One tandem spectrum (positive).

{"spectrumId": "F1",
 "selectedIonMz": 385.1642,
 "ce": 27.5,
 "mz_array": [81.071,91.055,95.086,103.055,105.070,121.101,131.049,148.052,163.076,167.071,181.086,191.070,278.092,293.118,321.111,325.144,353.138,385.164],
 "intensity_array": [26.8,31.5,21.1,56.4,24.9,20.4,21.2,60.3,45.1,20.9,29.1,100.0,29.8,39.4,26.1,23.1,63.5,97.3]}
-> Candidate ion formulas, none certain: C22H25O6+ (score 0.84, explains 86%). Assuming C22H25O6+: fragments: 353.138 C21H21O5+, 325.144 C20H21O4+, 293.118 C19H17O3+, 191.070 C11H11O3+, 181.086 C10H13O3+, 167.071 C9H11O3+, 163.076 C10H11O2+, 131.049 C9H7O+, 121.101 C9H13+, 105.070 C8H9+, 103.055 C8H7+, 95.086 C7H11+, 91.055 C7H7+, 81.071 C6H9+. Neutral losses: CH4O to 353.138, C2H4O2 to 325.144.

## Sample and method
Source given for the study: Callistemon rigidus
Instrument: Q Exactive
Title: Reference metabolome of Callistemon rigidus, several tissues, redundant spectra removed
